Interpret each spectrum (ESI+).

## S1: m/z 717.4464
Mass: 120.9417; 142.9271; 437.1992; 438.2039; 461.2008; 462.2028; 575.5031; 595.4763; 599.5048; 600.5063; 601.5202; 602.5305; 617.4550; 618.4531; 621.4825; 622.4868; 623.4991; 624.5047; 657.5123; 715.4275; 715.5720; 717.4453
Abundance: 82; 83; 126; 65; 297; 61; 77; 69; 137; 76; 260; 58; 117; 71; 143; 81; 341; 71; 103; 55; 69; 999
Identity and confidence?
Best ion formula, uncertain: C39H67NaO8P+. A better scan would help confirm this. Much of the strong signal is not assigned to this ion. Observed at 7.9 min.

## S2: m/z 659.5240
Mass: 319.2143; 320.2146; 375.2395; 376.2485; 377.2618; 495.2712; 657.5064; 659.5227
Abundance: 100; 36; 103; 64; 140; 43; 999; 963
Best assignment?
Composition C39H72NaO6+; not identified further. A better scan would help confirm this. Observed at 7.9 min.

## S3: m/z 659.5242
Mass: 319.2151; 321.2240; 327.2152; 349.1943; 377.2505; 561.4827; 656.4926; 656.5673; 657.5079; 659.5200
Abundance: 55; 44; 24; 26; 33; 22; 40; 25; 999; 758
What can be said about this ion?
Best ion formula, uncertain: C39H72NaO6+. A better scan would help confirm this. Observed at 7.7 min.

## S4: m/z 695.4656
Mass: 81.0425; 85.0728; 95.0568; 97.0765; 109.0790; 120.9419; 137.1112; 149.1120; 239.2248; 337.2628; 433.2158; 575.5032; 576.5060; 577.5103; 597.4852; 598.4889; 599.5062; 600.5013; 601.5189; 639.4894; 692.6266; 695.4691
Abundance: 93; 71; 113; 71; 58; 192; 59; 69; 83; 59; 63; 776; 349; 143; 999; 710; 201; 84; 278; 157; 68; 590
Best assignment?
Mass differences fit H3PO4 to 597.4852. By mass alone: 97.0765 C5H9N2+. Formula: undetermined. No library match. Observed at 8.2 min.

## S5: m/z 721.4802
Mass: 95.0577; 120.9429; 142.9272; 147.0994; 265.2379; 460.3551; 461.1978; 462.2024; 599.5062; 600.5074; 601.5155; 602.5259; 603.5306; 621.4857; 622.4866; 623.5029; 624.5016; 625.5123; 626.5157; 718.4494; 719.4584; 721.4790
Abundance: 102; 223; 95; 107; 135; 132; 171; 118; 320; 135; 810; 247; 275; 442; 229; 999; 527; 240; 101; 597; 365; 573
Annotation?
Best ion formula, uncertain: C39H71NaO8P+. Observed at 7.7 min.

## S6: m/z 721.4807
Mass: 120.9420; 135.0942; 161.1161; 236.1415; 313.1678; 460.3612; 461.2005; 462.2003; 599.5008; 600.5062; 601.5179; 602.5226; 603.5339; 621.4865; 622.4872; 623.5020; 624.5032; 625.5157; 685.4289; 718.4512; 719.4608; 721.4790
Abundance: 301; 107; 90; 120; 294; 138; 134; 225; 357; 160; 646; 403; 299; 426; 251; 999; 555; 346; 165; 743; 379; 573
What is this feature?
Best ion formula, uncertain: C39H71NaO8P+. Observed at 7.8 min.

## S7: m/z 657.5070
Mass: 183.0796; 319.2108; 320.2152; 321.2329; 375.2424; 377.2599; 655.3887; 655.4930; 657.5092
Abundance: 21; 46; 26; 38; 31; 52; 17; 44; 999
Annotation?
Best ion formula, uncertain: C39H70NaO6+. Observed at 7.8 min.

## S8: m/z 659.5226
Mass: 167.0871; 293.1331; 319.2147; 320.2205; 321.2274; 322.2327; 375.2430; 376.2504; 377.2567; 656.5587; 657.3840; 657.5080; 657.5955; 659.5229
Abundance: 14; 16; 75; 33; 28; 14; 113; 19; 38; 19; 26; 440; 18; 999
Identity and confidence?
Composition C39H72NaO6+; not identified further. A better scan would help confirm this. Observed at 7.9 min.

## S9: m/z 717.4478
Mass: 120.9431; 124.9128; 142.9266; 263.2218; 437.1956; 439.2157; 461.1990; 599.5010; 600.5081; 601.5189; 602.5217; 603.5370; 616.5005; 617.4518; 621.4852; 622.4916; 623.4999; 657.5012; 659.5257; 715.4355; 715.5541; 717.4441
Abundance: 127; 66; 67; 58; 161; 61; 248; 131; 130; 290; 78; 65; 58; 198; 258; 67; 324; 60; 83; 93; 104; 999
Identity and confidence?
Best ion formula, uncertain: C39H67NaO8P+. A better scan would help confirm this. Much of the strong signal is not assigned to this ion. Observed at 7.8 min.

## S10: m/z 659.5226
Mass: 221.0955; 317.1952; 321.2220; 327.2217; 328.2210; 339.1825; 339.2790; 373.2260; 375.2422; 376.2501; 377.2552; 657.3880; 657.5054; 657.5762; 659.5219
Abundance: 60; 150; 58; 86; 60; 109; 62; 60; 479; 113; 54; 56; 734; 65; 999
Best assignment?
Best ion formula, uncertain: C39H72NaO6+. A better scan would help confirm this. Observed at 8.0 min.

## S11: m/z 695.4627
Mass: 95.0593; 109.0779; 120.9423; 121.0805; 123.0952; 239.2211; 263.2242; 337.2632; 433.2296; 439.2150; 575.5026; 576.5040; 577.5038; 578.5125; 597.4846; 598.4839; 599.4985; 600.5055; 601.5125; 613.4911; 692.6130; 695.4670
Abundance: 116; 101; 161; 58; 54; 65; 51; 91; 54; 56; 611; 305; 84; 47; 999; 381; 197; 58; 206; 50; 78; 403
label: -; -; -; -; -; -; -; -; -; -; C35H68NaO4+; -; -; -; C37H66NaO4+ loss of H3PO4; -; C37H68NaO4+ loss of HO4P; -; -; -; -; C37H69NaO8P+ (precursor)
Annotation?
Likely the lipid PA 34:2 (C37H69O8P, [M+Na]+). Estimated probability 0.89. Observed at 8.1 min.

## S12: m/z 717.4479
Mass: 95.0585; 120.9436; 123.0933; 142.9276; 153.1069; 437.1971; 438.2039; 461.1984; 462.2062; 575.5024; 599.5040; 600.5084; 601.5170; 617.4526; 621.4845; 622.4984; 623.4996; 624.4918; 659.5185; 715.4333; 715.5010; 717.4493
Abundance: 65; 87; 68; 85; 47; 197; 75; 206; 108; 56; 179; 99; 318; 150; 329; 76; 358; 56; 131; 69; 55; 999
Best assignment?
Best ion formula, uncertain: C39H67NaO8P+. A better scan would help confirm this. Much of the strong signal is not assigned to this ion. Observed at 7.9 min.

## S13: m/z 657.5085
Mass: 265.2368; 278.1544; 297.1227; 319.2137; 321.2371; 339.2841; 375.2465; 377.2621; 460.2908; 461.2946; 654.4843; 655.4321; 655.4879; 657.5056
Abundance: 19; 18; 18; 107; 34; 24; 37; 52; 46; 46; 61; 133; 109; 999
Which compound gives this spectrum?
Best ion formula, uncertain: C39H70NaO6+. The call may need more than this one scan. Observed at 7.8 min.

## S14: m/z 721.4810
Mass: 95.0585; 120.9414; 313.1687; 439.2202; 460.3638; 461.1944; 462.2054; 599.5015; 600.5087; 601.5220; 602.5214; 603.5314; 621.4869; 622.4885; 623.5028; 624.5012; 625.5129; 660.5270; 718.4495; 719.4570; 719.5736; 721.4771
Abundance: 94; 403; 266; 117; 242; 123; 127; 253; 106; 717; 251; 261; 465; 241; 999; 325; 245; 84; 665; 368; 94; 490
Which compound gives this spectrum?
Best ion formula, uncertain: C39H71NaO8P+. Observed at 7.8 min.

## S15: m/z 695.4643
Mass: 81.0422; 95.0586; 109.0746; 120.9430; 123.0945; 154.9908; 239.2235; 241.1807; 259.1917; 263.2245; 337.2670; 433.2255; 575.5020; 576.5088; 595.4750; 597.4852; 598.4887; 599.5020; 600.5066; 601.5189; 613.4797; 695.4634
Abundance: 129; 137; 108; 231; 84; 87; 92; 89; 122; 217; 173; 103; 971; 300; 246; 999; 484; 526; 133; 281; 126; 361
label: -; -; -; -; -; -; -; C14H25O3+; C14H27O4+; -; -; -; C35H68NaO4+; -; -; C37H66NaO4+ loss of H3PO4; -; C37H68NaO4+ loss of HO4P; -; -; C37H66NaO5+ loss of H3O3P; C37H69NaO8P+ (precursor)
Which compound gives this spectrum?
Likely the lipid PA 34:2 (C37H69O8P, [M+Na]+). A better scan would help confirm this. Estimated probability 0.81. Observed at 7.6 min.

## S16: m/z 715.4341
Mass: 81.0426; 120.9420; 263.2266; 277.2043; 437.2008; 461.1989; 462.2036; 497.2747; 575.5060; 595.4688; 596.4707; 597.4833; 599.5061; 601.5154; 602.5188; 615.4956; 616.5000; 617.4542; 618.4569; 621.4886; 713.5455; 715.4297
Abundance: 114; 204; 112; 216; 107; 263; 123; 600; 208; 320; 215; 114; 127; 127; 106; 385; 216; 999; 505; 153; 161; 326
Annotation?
Best ion formula, uncertain: C39H65NaO8P+. Observed at 7.6 min.

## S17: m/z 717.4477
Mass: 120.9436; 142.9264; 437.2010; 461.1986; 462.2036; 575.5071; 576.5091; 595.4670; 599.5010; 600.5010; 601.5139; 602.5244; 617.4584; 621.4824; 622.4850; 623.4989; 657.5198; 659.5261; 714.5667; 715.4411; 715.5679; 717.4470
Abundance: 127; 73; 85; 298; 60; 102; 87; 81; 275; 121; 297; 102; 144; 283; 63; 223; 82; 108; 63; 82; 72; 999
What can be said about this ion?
Best ion formula, uncertain: C39H67NaO8P+. A better scan would help confirm this. Much of the strong signal is not assigned to this ion. Observed at 7.9 min.

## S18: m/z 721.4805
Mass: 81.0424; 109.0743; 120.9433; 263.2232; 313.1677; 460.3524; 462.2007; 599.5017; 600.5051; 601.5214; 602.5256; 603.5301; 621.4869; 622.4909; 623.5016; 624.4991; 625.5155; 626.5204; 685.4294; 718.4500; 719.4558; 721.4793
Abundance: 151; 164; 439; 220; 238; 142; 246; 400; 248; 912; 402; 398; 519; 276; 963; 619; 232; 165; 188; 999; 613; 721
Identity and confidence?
Best ion formula, uncertain: C39H71NaO8P+. Observed at 7.8 min.

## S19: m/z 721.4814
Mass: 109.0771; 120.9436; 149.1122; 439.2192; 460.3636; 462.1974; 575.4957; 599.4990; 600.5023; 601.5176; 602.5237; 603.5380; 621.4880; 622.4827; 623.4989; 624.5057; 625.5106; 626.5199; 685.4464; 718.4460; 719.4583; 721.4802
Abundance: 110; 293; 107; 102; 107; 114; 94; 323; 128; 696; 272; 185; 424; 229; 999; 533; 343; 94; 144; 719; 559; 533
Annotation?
Best ion formula, uncertain: C39H71NaO8P+. Observed at 7.7 min.

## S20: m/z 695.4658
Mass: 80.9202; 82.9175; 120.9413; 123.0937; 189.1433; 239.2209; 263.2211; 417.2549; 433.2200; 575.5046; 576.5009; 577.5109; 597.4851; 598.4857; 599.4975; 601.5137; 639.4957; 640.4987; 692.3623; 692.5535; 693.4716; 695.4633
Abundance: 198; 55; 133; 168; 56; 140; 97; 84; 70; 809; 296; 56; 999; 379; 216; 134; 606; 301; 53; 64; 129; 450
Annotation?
Ion C37H69NaO8P+, likely [M+Na]+ of C37H69O8P; structure open. Observed at 8.2 min.

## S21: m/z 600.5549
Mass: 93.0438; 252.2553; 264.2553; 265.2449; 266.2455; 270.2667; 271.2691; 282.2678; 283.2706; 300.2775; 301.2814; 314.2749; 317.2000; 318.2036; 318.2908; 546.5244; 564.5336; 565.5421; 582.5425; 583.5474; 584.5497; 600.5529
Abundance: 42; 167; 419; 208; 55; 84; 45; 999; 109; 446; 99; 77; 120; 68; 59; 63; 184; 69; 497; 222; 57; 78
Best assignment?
Mass differences fit H2O to 582.5425, 2 H2O to 564.5336. Formula: undetermined. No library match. Observed at 8.0 min.

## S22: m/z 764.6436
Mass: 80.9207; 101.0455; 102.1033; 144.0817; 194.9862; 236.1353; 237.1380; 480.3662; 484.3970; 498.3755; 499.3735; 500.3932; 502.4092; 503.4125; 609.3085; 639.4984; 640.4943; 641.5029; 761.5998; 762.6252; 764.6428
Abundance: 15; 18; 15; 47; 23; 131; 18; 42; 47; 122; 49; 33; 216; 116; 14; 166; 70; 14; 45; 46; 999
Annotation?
By mass alone: 144.0817 C10H10N+, 102.1033 C4H12N3+. Formula: undetermined. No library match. Observed at 8.3 min.

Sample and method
Organism or sample type: Cantharellus californicus
Acquired on: impact HD
Study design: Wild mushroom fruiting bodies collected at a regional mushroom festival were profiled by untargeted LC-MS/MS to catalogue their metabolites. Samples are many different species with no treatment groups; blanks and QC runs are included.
This injection: extract: methanol; material: mushroom fruiting body tissue; setting: wild collected, mushroom festival, rural
Dataset: Mount Pisgah Mushrooms 2019 Samples
Tags: Mushrooms, Mount Pisgah
